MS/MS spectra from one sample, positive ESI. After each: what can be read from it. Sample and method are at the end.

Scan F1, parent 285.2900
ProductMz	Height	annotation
81.0709	4	C6H9+
83.0863	3
95.0856	8	C7H11+
107.0492	10
109.1023	5
240.2094	5
240.2323	100	C15H30NO+ (loss of C2H7N)
240.9141	4
241.2357	22
267.1228	6
285.2897	61	precursor
Annotation: [M+H]+ of C17H36N2O; probably N-[3-(Dimethylamino)propyl]dodecanamide, CCCCCCCCCCCC(=O)NCCCN(C)C or a near isomer. tR 299 s.
Possible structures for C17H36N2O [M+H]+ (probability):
N-[3-(Dimethylamino)propyl]dodecanamide, CCCCCCCCCCCC(=O)NCCCN(C)C 0.87
not listed 0.13

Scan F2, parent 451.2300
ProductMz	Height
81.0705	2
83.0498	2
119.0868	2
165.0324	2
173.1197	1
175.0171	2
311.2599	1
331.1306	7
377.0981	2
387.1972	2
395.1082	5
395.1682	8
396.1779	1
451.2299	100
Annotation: Ion formula probably C22H36NaO8+. tR 271 s.

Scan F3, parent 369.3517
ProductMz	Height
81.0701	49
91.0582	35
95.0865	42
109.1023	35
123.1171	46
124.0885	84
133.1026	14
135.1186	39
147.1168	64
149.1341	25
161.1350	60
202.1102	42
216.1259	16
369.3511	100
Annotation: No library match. No formula scored well. By mass alone: 147.1168 C11H15+, 95.0865 C7H11+, 81.0701 C6H9+. tR 272 s.

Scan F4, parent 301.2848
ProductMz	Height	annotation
95.0856	2
183.1744	3
240.2323	100	C15H30NO+ (loss of C2H7NO)
241.2358	21
301.2844	13	precursor
Annotation: [M+H]+ of C17H36N2O2; probably lauramidopropyl dimethylamine oxide, CCCCCCCCCCCC(=O)NCCC[N+](C)(C)[O-] or a near isomer. tR 297 s.
Possible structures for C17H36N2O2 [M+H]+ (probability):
lauramidopropyl dimethylamine oxide, CCCCCCCCCCCC(=O)NCCC[N+](C)(C)[O-] 0.76
not listed 0.24

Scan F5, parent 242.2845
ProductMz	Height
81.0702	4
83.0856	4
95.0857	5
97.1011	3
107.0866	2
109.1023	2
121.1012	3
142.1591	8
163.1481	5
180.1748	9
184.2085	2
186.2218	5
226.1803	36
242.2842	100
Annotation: Composition C16H36N+; not identified further. tR 257 s.

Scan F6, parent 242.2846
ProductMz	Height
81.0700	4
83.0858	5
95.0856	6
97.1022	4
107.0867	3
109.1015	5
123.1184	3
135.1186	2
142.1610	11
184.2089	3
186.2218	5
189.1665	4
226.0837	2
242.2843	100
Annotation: Composition C16H36N+; not identified further. A better scan would help confirm this. tR 294 s.

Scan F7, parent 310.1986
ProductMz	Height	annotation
81.0707	6	C6H9+
83.0865	6	C6H11+
85.1018	3	C6H13+
95.0862	4	C7H11+
97.1022	6	C7H13+
109.1020	4	C8H13+
123.1173	3
135.0442	15	C8H7O2+
135.1180	3
161.0962	16	C11H13O+
251.1618	29	C13H24NaO3+ (loss of C2H5NO)
270.2469	2
284.1564	2
310.1982	100	precursor
Annotation: Ion C15H29NNaO4+, likely [M+Na]+ of C15H29NO4; structure open. Another ion of the same compound would help confirm this. tR 265 s.

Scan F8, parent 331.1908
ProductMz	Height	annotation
81.0707	5	C6H9+
95.0866	11
98.9848	4
135.0037	5
145.0662	4
171.0822	8
202.1092	4
203.1067	100	C13H15O2+
204.1104	14
207.1261	4
215.1101	4
227.1450	8
285.1875	4
331.1899	82	precursor
Annotation: Composition C20H27O4+; not identified further. A better scan would help confirm this. tR 271 s.

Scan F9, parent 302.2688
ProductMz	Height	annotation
81.0707	14	C6H9+
83.0864	15	C6H11+
95.0865	19	C7H11+
97.1021	6	C7H13+
109.1021	12	C8H13+
113.0598	90	C6H9O2+
121.1024	6
139.0764	6	C8H11O2+
236.2412	17
261.1878	7
264.2361	16
266.2477	100	C17H32NO+ (loss of 2 H2O)
267.2556	23
302.2732	20
Annotation: Ion C17H36NO3+, likely [M+H]+ of C17H35NO3; structure open. tR 287 s.

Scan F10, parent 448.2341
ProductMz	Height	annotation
105.0706	4
107.0854	15	C8H11+
111.0451	4
117.0700	16	C9H9+
119.0856	100	C9H11+
120.0903	10
129.0561	9
133.0650	15	C9H9O+
135.0804	68	C9H11O+
147.0667	4
151.0752	19	C9H11O2+
198.9696	3
279.1263	4
431.2155	3
Annotation: Ion C24H34NO7+, likely [M+NH4]+ of C24H30O7; structure open. tR 262 s.

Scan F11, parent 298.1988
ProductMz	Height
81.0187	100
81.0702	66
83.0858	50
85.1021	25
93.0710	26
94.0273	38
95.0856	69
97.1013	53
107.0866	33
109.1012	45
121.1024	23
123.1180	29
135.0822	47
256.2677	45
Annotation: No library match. No formula scored well. By mass alone: 97.1013 C7H13+, 95.0856 C7H11+, 85.1021 C6H13+, 83.0858 C6H11+, 81.0702 C6H9+. tR 273 s.

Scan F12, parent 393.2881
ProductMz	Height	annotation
149.0234	8	C8H5O3+
150.0287	4
264.2714	2
293.1903	4
302.1907	5
303.1916	3
371.1440	22
372.1477	5
376.2596	100	C21H34N3O3+ (loss of NH3)
377.2630	29
378.2729	3
Annotation: Ion formula probably C21H37N4O3+. tR 295 s.
Possible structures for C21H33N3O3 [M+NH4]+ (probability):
CC(C)(C)C(=O)Nc1cc(NC(=O)C(C)(C)C)cc(NC(=O)C(C)(C)C)c1 0.25
not listed 0.75

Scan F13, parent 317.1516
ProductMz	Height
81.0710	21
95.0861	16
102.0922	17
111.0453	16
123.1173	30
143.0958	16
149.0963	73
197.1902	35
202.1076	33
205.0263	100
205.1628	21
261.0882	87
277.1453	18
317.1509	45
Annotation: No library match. No formula scored well. Losses from the precursor: C4H8 to 261.0882. By mass alone: 102.0922 C5H12NO+, 95.0861 C7H11+. tR 283 s.

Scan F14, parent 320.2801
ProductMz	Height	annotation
80.9484	2
81.0707	6	C6H9+
88.0758	25	C4H10NO+
95.0864	3	C7H11+
122.0813	11	C4H12NO3+
123.1181	8
140.0382	3
143.0958	6
145.0506	2
202.1105	9
216.1256	2
272.2631	9
299.0666	3
320.2794	100	precursor
Annotation: Ion C17H38NO4+, likely [M+H]+ of C17H37NO4; structure open. tR 283 s.

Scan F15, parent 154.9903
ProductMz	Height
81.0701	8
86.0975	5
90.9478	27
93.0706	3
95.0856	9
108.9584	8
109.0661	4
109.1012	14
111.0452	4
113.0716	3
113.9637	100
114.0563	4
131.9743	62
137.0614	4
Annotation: Probably not a sample metabolite as such: iron adduct ion, FeC4H7N2O+. tR 296 s.

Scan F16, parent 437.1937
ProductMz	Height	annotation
81.0707	1	C6H9+
95.0866	1	C7H11+
97.1023	1
109.1022	1	C8H13+
123.1178	1
133.0679	1
135.1181	1
155.0120	1
205.1988	1
303.1244	2	C17H19O5+
388.7786	1
406.1908	1
437.1935	100	precursor
Annotation: Ion formula probably C26H29O6+. Possibly formed in the source. tR 292 s.

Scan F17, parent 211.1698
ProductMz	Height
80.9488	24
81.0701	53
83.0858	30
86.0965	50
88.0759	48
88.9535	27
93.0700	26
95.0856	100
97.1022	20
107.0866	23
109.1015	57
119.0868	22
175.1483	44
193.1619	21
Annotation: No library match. No formula scored well. Losses from the precursor: 2 H2O to 175.1483. By mass alone: 109.1015 C8H13+, 97.1022 C7H13+, 95.0856 C7H11+, 93.0700 C7H9+, 83.0858 C6H11+, 81.0701 C6H9+. tR 270 s.

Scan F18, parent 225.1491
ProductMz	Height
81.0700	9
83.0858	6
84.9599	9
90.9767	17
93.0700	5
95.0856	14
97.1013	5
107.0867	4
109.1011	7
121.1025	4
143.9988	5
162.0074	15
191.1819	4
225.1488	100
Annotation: Composition C13H21O3+; not identified further. tR 279 s.

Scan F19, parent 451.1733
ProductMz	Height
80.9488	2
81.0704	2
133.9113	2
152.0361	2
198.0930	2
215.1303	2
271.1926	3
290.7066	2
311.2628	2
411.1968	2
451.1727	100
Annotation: Ion formula probably C24H28NaO7+. Another ion of the same compound would help confirm this. tR 292 s.

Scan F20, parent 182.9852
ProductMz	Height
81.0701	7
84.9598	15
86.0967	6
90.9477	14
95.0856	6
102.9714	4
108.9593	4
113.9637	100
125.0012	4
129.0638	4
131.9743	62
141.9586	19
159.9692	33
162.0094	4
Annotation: Reads as inorganic or metal-containing ion. tR 296 s.

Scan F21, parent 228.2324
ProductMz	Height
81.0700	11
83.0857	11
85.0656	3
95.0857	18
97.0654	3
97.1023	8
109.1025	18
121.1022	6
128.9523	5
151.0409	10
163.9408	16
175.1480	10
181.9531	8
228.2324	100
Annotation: Composition C14H30NO+; not identified further. A better scan would help confirm this. tR 290 s.

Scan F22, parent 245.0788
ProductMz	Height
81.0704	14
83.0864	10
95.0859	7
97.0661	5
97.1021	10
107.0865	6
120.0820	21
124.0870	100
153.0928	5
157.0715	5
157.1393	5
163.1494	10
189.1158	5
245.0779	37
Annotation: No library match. No formula scored well. By mass alone: 107.0865 C8H11+, 95.0859 C7H11+, 83.0864 C6H11+, 81.0704 C6H9+. tR 288 s.

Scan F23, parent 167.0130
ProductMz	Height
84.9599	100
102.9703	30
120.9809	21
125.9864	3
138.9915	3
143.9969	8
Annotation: Reads as inorganic or metal-containing ion. tR 276 s.

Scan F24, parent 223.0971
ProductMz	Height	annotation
113.9637	8
119.0495	3
131.9759	4
141.9605	6
149.0235	100	C8H5O3+ (loss of C4H10O)
150.0268	11
155.9747	6
159.9693	11
165.0551	3
177.0548	22	C10H9O3+ (loss of C2H6O)
177.9565	4
178.0581	3
178.1228	3
200.9754	5
Annotation: Likely Diethyl phthalate, CCOC(=O)c1ccccc1C(=O)OCC (C12H14O4, [M+H]+). Class: Benzene and substituted derivatives. tR 291 s.
Possible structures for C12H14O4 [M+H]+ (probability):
Diethyl phthalate, CCOC(=O)c1ccccc1C(=O)OCC 0.90
not listed 0.10

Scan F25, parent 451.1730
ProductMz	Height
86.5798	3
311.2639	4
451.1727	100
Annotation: Ion formula probably C24H28NaO7+. Another ion of the same compound would help confirm this. tR 286 s.

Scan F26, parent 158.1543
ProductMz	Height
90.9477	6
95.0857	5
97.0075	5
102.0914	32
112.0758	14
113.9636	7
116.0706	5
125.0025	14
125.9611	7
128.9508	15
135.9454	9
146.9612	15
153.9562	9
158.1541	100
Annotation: Ion formula probably C9H20NO+. tR 264 s.

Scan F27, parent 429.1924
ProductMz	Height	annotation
83.0498	4
85.0288	7	C4H5O2+
90.9775	12
105.0710	9
107.0863	8	C8H11+
119.0855	100	C9H11+
120.0904	13
129.0556	4
133.0648	100	C9H9O+
134.0695	9
135.0804	23	C9H11O+
147.0664	5
221.1200	5
395.2486	5
Annotation: Ion formula probably C24H29O7+. tR 288 s.

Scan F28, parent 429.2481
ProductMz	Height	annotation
83.0498	9	C5H7O+
90.9776	6
119.0857	28	C9H11+
133.0652	19	C9H9O+
153.0562	6
181.0517	12
209.1175	59	C12H17O3+
219.1057	11
237.1123	100	C13H17O4+
238.1159	21
259.1692	27
293.1742	39	C17H25O4+
411.2379	41	C22H35O7+ (loss of H2O)
412.2455	8
Annotation: Ion C22H37O8+, likely [M+H]+ of C22H36O8; structure open. tR 275 s.

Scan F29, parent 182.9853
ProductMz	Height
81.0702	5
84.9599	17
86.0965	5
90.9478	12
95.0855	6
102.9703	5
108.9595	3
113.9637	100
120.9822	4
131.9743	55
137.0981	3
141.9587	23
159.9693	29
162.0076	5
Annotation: Reads as inorganic or metal-containing ion. tR 257 s.

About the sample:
Organisms in the study include: Homo sapiens, Propionibacterium acnes
Mass spectrometer: Q Exactive
Study design: Hair follicle extracts were analysed to detect propimycin, a cyclic peptide potentially produced by Propionibacterium acnes in skin pores. Untargeted LC-MS was combined with targeted analysis. Samples include patient follicle extracts, colony samples, blanks and standards.
Preparation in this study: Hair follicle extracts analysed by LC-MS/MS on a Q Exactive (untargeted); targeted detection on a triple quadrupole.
Dataset: hair follicles propimycin detection
Tags: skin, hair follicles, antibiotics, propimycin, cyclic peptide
